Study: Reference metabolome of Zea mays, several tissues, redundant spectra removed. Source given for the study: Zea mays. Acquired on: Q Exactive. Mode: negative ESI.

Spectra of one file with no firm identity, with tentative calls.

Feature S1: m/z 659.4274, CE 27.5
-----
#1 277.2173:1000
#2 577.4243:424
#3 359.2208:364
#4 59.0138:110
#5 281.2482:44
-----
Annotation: Ranked ion formulas (unconfirmed): C35H64O9P- 0.49. Fragments with one fitting formula: 59.0138 C2H3O2-.

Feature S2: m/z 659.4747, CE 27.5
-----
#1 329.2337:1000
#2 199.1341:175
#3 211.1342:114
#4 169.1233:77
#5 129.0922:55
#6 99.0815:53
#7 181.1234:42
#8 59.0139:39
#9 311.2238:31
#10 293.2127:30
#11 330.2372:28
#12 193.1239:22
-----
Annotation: The ion at 329.2337 would be the monomer if this is a proton-bound dimer. Fragments with one fitting formula: 169.1233 C10H17O2-, 129.0922 C7H13O2-, 99.0815 C6H11O-.

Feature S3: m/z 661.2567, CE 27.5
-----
#1 323.1349:1000 [C13H23O9-]
#2 59.0138:653 [C2H3O2-]
#3 89.0244:412 [C3H5O3-]
#4 71.0138:335 [C3H3O2-]
#5 101.0244:227 [C4H5O3-]
#6 119.0349:197 [C4H7O4-]
#7 113.0244:152 [C5H5O3-]
#8 85.0295:80 [C4H5O2-]
#9 83.0138:24
#10 324.1382:22
#11 95.0136:21
-----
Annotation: Ion formula probably C26H45O19-.
Possible structures for C26H46O19 [M-H]- (probability): CCCOC1OC(COC2OC(C)C(O)C(O)C2O)C(O)C(O)C1OC1OC(CO)C(O)C(O)C1OC1OC(CO)C(O)C1O, p=0.13; COC1OC(CO)C(OC2OC(CO)C(O)C(OC3OC(CO)C(O)C(O)C3O)C2OC2OC(C)C(O)C(O)C2O)C(O)C1C, p=0.03; not listed, p=0.84

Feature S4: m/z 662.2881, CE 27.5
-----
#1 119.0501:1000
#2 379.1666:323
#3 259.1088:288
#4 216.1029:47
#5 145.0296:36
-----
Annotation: Unknown.

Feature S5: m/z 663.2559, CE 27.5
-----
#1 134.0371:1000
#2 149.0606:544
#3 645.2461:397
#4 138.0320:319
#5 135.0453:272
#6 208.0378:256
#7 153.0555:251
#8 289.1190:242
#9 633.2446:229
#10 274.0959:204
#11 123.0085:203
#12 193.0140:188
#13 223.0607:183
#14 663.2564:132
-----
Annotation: Ranked ion formulas (unconfirmed): C32H40FN2O12- 0.59; C35H39N2O11- 0.40. The first would be C32H41FN2O12 as [M-H]-. If C32H40FN2O12-: main product ions: 645.2461 C32H38FN2O11-, 633.2446 C31H38FN2O11-, 289.1190 C15H17N2O4-, 223.0607 C11H11O5-, 193.0140 C9H5O5-, 153.0555 C8H9O3-, 149.0606 C9H9O2-. Precursor loses H2O to 645.2461, CH2O to 633.2446.

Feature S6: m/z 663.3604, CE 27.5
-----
#1 279.2331:1000 [C18H31O2-]
#2 59.0139:599 [C2H3O2-]
#3 89.0244:487 [C3H5O3-]
#4 71.0138:389 [C3H3O2-]
#5 341.1093:337 [C12H21O11-]
#6 113.0244:181 [C5H5O3-]
#7 101.0243:179 [C4H5O3-]
#8 119.0349:160 [C4H7O4-]
#9 323.0985:156 [C12H19O10-]
#10 603.3387:152 [C30H51O12- (C2H4O2 lost)]
#11 179.0563:121 [C6H11O6-]
#12 85.0294:80 [C4H5O2-]
#13 87.0087:58 [C3H3O3-]
#14 280.2358:41
-----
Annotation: [M+CH3COO]- of C30H52O12; a weak lead is CCCCCC=CCC=CCCCCCCCC(=O)OCC1OC(OC2OC(CO)C(O)C(O)C2O)C(O)C(O)C1O or something close to it.
Possible structures for C30H52O12 [M+CH3COO]- (probability): CCCCCC=CCC=CCCCCCCCC(=O)OCC1OC(OC2(CO)OC(CO)C(O)C2O)C(O)C(O)C1O, p=0.20; CCCCCC=CCC=CCCCCCCCC(=O)OCC1OC(OC2OC(CO)C(O)C(O)C2O)C(O)C(O)C1O, p=0.08; CCCCCC=CCC=CCCCCCCCC(=O)OCC1OC(CO)(OC2OC(CO)C(O)C(O)C2O)C(O)C1O, p=0.05; CCCCCC=CCC=CCCCCCCCC(=O)OCC1(OC2OC(CO)C(O)C(O)C2O)OC(CO)C(O)C1O, p=0.04; not listed, p=0.63

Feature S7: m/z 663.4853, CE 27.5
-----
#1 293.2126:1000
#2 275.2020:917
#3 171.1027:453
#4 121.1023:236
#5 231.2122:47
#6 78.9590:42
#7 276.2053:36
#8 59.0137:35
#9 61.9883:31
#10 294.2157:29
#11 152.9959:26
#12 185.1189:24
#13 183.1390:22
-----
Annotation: Fragments with one fitting formula: 171.1027 C9H15O3-, 121.1023 C9H13-.

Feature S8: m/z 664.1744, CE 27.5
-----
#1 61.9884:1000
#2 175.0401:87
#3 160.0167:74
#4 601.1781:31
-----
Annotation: Ranked ion formulas (unconfirmed): C26H34NO19- 0.37.

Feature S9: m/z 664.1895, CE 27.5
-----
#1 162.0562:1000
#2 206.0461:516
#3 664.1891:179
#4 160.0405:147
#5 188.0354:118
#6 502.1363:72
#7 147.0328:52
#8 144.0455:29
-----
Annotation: Ranked ion formulas (unconfirmed): C30H34NO16- 0.54. The first would be C30H35NO16 as [M-H]-. If C30H34NO16-: fragment formulas: 502.1363 C24H24NO11-, 206.0461 C10H8NO4-, 188.0354 C10H6NO3-, 162.0562 C9H8NO2-, 160.0405 C9H6NO2-.

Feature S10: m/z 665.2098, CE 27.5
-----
#1 165.0557:1000 [C9H9O3-]
#2 223.0614:838 [C11H11O5-]
#3 149.0245:787 [C8H5O3-]
#4 459.1523:526
#5 164.0479:419 [C9H8O3-•]
#6 190.0271:307 [C10H6O4-•]
#7 205.0508:294 [C11H9O4-]
#8 162.0564:279
#9 208.0379:246 [C10H8O5-•]
#10 59.0139:245 [C2H3O2-]
#11 160.0169:193
#12 665.2093:189 [precursor]
#13 175.0403:174 [C10H7O3-]
#14 134.0373:170 [C8H6O2-•]
-----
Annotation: Ion formula probably C31H37O16-.

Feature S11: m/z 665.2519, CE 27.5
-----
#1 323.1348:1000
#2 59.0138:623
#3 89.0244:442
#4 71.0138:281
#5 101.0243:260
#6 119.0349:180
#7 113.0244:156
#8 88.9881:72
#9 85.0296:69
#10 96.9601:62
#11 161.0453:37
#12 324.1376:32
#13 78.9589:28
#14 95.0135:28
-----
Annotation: Fragments with one fitting formula: 119.0349 C4H7O4-, 113.0244 C5H5O3-, 101.0243 C4H5O3-, 89.0244 C3H5O3-, 85.0296 C4H5O2-, 71.0138 C3H3O2-, 59.0138 C2H3O2-.

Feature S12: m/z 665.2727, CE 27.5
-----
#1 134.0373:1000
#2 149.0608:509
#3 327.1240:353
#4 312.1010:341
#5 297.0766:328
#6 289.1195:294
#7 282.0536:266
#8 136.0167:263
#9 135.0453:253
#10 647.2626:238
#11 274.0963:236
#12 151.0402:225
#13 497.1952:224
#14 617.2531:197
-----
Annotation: Precursor loses H2O to 647.2626.

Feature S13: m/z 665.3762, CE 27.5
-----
#1 281.2486:1000 [C18H33O2-]
#2 59.0140:534 [C2H3O2-]
#3 89.0244:417 [C3H5O3-]
#4 71.0139:381 [C3H3O2-]
#5 341.1092:345 [C12H21O11-]
#6 605.3544:186 [C30H53O12- (C2H4O2 lost)]
#7 323.0988:178 [C12H19O10-]
#8 113.0244:157 [C5H5O3-]
#9 101.0244:149 [C4H5O3-]
#10 119.0349:138 [C4H7O4-]
#11 179.0561:107 [C6H11O6-]
#12 87.0087:68 [C3H3O3-]
#13 85.0295:67 [C4H5O2-]
#14 295.2639:57 [C19H35O2-]
-----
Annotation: Ion formula probably C32H57O14-.
Possible structures for C30H54O12 [M+CH3COO]- (probability): CCCCCCCCC=CCCCCCCCC(=O)OCC1OC(OC2(CO)OC(CO)C(O)C2O)C(O)C(O)C1O, p=0.07; CCCCCCCCC=CCCCCCCCC(=O)OCC1OC(OC2OC(CO)C(O)C(O)C2O)C(O)C(O)C1O, p=0.05; CCCCCCCCC=CCCCCCCCC(=O)OCC1OC(CO)(OC2OC(CO)C(O)C(O)C2O)C(O)C1O, p=0.03; CCCCCCCCC=CCCCCCCCC(=O)OCC1(OC2OC(CO)C(O)C(O)C2O)OC(CO)C(O)C1O, p=0.03; not listed, p=0.82

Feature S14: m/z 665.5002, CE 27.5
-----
#1 279.2329:1000 [C18H31O2-]
#2 665.5013:847 [precursor]
#3 211.1340:345 [C12H19O3-]
#4 385.2597:280 [C21H37O6-]
#5 403.2697:277 [C21H39O7-]
#6 171.1026:257 [C9H15O3-]
#7 229.1441:140 [C12H21O4-]
#8 99.9258:132
#9 285.1706:103 [C15H25O5-]
#10 193.1235:95 [C12H17O2-]
#11 303.1807:78 [C15H27O6-]
#12 293.2130:70
#13 311.2225:68 [C18H31O4-]
#14 329.2337:61 [C18H33O5-]
-----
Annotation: Ion formula probably C39H69O8-.

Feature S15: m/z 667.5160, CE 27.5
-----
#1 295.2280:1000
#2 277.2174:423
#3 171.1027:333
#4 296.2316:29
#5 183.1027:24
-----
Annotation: Ranked ion formulas (unconfirmed): C39H71O8- 0.86. If C39H71O8-: assigned ions: 295.2280 C18H31O3-, 277.2174 C18H29O2-, 171.1027 C9H15O3-.

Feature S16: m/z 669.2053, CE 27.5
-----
#1 153.0193:1000 [C7H5O4-]
#2 507.1506:971 [C24H27O12-]
#3 175.0399:922 [C10H7O3-]
#4 160.0165:810
#5 168.0427:411 [C8H8O4-•]
#6 134.0374:248 [C8H6O2-•]
#7 337.0934:222 [C16H17O8-]
#8 161.0246:214 [C9H5O3-]
#9 193.0502:171 [C10H9O4-]
#10 154.0273:140 [C7H6O4-•]
#11 132.0217:127
#12 139.0035:104
#13 169.0506:100 [C8H9O4-]
#14 508.1546:84
-----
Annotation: Ion formula probably C30H37O17-.

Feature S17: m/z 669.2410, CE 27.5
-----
#1 415.1613:1000 [C19H27O10-]
#2 191.1078:363 [C12H15O2-]
#3 59.0139:261 [C2H3O2-]
#4 139.0765:160 [C8H11O2-]
#5 71.0139:144 [C3H3O2-]
#6 89.0245:113 [C3H5O3-]
#7 101.0244:83 [C4H5O3-]
#8 138.0687:79
#9 113.0245:60 [C5H5O3-]
#10 151.0766:57 [C9H11O2-]
#11 175.0762:56 [C11H11O2-]
#12 85.0296:42 [C4H5O2-]
#13 119.0351:30
#14 124.0530:25
-----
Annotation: Ion formula probably C31H41O16-.

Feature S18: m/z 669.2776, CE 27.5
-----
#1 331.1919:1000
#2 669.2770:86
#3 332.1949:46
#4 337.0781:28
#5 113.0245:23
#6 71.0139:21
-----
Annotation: Ranked ion formulas (unconfirmed): C33H41N4O11- 0.19.

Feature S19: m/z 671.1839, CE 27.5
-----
#1 161.0245:1000 [C9H5O3-]
#2 133.0295:440 [C8H5O2-]
#3 671.1837:179 [precursor]
#4 59.0138:60 [C2H3O2-]
#5 629.1705:43 [C27H33O17- (C2H2O lost)]
#6 135.0451:40 [C8H7O2-]
#7 132.0218:24
-----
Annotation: Ion C29H35O18-, likely [M-H]- of C29H36O18; structure open.

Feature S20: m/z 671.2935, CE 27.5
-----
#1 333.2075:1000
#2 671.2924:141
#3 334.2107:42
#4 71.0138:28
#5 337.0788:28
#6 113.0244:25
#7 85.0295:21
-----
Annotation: Ranked ion formulas (unconfirmed): C33H43N4O11- 0.18.

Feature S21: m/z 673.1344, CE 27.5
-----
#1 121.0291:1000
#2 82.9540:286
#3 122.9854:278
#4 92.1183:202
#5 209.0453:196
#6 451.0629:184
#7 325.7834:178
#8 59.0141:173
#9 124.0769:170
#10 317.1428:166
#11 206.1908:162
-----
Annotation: Fragments with one fitting formula: 124.0769 C7H10NO-, 59.0141 C2H3O2-.

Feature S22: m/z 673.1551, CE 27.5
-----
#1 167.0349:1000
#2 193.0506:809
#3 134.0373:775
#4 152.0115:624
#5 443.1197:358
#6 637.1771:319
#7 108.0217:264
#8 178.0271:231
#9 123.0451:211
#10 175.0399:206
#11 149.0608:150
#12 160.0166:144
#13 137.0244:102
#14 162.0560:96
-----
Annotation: Precursor loses HCl to 637.1771. Fragments with one fitting formula: 123.0451 C7H7O2-.

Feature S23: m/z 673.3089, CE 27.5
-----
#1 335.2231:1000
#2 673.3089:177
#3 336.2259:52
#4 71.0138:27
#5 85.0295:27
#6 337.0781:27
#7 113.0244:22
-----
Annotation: Ranked ion formulas (unconfirmed): C33H45N4O11- 0.19.

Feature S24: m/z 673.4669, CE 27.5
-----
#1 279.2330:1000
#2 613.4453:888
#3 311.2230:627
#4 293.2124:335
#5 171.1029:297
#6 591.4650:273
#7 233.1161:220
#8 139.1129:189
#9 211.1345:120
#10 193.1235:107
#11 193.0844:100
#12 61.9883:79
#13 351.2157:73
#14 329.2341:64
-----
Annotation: Precursor loses C2H4O2 to 613.4453. Fragments with one fitting formula: 171.1029 C9H15O3-, 139.1129 C9H15O-.

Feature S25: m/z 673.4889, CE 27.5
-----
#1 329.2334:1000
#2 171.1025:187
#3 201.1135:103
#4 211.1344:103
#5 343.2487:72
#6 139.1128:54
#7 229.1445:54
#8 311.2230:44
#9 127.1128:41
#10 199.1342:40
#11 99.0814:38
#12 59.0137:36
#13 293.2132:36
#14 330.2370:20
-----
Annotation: Fragments with one fitting formula: 171.1025 C9H15O3-, 139.1128 C9H15O-.

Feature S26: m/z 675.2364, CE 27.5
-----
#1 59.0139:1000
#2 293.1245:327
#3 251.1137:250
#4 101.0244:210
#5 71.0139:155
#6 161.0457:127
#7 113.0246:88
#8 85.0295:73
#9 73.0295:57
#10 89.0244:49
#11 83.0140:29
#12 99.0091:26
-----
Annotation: Ranked ion formulas (unconfirmed): C26H43O20- 0.43; C37H40O10P- 0.32; C27H39N4O16- 0.23. Fragments with one fitting formula: 161.0457 C6H9O5-, 113.0246 C5H5O3-, 101.0244 C4H5O3-, 85.0295 C4H5O2-, 73.0295 C3H5O2-, 71.0139 C3H3O2-, 59.0139 C2H3O2-.

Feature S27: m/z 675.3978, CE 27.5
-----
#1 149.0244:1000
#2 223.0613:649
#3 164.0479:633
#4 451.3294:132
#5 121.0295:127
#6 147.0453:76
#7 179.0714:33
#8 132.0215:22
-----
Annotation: Ranked ion formulas (unconfirmed): C35H55N4O9- 0.08.

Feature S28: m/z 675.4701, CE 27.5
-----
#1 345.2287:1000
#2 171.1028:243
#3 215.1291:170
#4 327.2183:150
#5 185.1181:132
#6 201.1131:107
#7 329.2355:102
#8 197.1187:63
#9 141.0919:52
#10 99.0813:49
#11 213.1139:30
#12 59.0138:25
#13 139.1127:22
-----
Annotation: Ranked ion formulas (unconfirmed): C37H63N4O7- 0.25. Fragments with one fitting formula: 171.1028 C9H15O3-, 141.0919 C8H13O2-.

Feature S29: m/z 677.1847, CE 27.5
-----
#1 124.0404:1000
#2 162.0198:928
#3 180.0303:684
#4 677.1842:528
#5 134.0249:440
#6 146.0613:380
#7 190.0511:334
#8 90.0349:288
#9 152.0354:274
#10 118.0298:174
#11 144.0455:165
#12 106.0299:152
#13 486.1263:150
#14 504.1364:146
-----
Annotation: Fragments with one fitting formula: 124.0404 C6H6NO2-, 90.0349 C6H4N-.
